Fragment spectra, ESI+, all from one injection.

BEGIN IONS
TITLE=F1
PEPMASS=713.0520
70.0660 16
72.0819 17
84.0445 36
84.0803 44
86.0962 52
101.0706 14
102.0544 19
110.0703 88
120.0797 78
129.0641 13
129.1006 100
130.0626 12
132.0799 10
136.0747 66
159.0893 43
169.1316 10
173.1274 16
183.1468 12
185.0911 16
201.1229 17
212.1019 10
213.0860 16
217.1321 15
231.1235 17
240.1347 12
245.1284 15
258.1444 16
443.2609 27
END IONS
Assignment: By mass alone: 173.1274 C8H17N2O2+, 136.0747 C8H10NO+, 132.0799 C9H10N+, 120.0797 C8H10N+, 110.0703 C5H8N3+, 102.0544 C4H8NO2+, 101.0706 C4H9N2O+, 86.0962 C5H12N+, 84.0803 C5H10N+. Often a marker: 136.0747 (tyrosine immonium), 120.0797 (phenylalanine immonium), 110.0703 (histidine immonium); isomers are possible. No confident formula. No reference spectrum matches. Elutes at 4.7 min.

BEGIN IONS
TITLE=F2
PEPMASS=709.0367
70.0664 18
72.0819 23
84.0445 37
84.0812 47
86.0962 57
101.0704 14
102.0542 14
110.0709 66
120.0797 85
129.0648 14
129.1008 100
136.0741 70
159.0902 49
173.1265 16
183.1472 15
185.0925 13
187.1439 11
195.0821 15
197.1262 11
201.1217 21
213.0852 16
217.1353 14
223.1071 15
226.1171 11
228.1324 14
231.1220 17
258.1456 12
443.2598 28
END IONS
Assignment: By mass alone: 159.0902 C10H11N2+, 136.0741 C8H10NO+, 129.1008 C6H13N2O+, 129.0648 C5H9N2O2+, 120.0797 C8H10N+, 110.0709 C5H8N3+, 102.0542 C4H8NO2+, 101.0704 C4H9N2O+, 86.0962 C5H12N+. Often a marker: 159.0902 (tryptophan immonium), 136.0741 (tyrosine immonium), 120.0797 (phenylalanine immonium); isomers are possible. No confident formula. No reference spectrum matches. Elutes at 4.7 min.

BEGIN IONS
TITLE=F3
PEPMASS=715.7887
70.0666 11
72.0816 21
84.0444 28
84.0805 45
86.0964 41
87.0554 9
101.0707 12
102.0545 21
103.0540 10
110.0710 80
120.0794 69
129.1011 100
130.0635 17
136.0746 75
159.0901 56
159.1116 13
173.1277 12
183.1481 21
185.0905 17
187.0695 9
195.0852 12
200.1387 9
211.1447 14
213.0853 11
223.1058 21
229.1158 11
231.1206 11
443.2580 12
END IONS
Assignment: By mass alone: 159.1116 C7H15N2O2+, 159.0901 C10H11N2+, 136.0746 C8H10NO+, 130.0635 C9H8N+, 129.1011 C6H13N2O+, 120.0794 C8H10N+, 102.0545 C4H8NO2+, 84.0805 C5H10N+. Often a marker: 159.0901 (tryptophan immonium), 136.0746 (tyrosine immonium), 130.0635 (indole methylene); isomers are possible. No confident formula. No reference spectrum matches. Elutes at 4.7 min.

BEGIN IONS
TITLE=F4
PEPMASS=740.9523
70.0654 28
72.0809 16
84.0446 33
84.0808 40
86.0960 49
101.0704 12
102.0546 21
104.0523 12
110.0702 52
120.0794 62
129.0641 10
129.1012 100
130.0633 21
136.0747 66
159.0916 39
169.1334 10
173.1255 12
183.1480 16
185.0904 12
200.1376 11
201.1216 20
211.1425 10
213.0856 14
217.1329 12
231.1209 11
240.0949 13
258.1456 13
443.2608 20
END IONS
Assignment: By mass alone: 136.0747 C8H10NO+, 129.1012 C6H13N2O+, 120.0794 C8H10N+, 110.0702 C5H8N3+, 102.0546 C4H8NO2+, 101.0704 C4H9N2O+, 86.0960 C5H12N+. Often a marker: 136.0747 (tyrosine immonium), 120.0794 (phenylalanine immonium), 110.0702 (histidine immonium); isomers are possible. No confident formula. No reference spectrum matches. Elutes at 4.7 min.

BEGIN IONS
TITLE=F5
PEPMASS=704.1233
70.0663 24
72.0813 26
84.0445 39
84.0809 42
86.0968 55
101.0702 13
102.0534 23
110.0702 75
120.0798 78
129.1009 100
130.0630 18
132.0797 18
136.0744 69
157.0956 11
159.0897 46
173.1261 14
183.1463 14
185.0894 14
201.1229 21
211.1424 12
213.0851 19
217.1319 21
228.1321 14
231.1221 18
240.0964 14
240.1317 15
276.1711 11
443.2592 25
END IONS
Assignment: By mass alone: 157.0956 C7H13N2O2+, 136.0744 C8H10NO+, 132.0797 C9H10N+, 129.1009 C6H13N2O+, 120.0798 C8H10N+, 110.0702 C5H8N3+, 101.0702 C4H9N2O+. Often a marker: 136.0744 (tyrosine immonium), 120.0798 (phenylalanine immonium), 110.0702 (histidine immonium); isomers are possible. No confident formula. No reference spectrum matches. Elutes at 4.7 min.

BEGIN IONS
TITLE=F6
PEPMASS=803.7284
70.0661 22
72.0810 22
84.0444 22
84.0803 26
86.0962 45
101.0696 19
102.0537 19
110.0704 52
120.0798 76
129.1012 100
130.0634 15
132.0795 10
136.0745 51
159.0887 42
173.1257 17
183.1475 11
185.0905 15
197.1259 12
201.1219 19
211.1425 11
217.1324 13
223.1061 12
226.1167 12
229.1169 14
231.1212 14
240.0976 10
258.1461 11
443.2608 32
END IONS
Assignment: By mass alone: 136.0745 C8H10NO+, 132.0795 C9H10N+, 129.1012 C6H13N2O+, 120.0798 C8H10N+, 110.0704 C5H8N3+, 102.0537 C4H8NO2+, 101.0696 C4H9N2O+, 86.0962 C5H12N+, 84.0803 C5H10N+. Often a marker: 136.0745 (tyrosine immonium), 120.0798 (phenylalanine immonium), 110.0704 (histidine immonium); isomers are possible. No confident formula. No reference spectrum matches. Elutes at 4.7 min.

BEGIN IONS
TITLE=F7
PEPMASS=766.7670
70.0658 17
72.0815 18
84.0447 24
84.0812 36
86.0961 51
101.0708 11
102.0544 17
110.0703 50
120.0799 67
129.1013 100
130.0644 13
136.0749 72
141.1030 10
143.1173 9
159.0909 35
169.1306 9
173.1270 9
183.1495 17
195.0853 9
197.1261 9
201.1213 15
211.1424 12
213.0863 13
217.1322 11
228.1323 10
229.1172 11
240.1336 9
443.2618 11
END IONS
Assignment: By mass alone: 173.1270 C8H17N2O2+, 136.0749 C8H10NO+, 130.0644 C9H8N+, 129.1013 C6H13N2O+, 120.0799 C8H10N+, 110.0703 C5H8N3+, 102.0544 C4H8NO2+, 86.0961 C5H12N+. Often a marker: 136.0749 (tyrosine immonium), 120.0799 (phenylalanine immonium), 110.0703 (histidine immonium); isomers are possible. No confident formula. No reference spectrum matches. Elutes at 4.8 min.

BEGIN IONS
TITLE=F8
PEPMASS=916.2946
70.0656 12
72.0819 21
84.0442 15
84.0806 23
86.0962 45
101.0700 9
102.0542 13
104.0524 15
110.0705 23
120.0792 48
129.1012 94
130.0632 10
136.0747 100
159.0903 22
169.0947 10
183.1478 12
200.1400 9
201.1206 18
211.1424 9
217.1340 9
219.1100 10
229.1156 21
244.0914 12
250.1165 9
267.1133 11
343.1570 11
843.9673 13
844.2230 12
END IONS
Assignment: By mass alone: 159.0903 C10H11N2+, 136.0747 C8H10NO+, 129.1012 C6H13N2O+, 120.0792 C8H10N+, 110.0705 C5H8N3+, 102.0542 C4H8NO2+, 101.0700 C4H9N2O+, 86.0962 C5H12N+, 84.0806 C5H10N+. Often a marker: 159.0903 (tryptophan immonium), 136.0747 (tyrosine immonium), 120.0792 (phenylalanine immonium); isomers are possible. No confident formula. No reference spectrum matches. Elutes at 4.7 min.

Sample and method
Acquired on: maXis
Sample metadata: run type: blank
Study: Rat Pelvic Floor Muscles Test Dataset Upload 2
Tags: rat, pelvic floor muscles, pregnancy
MassIVE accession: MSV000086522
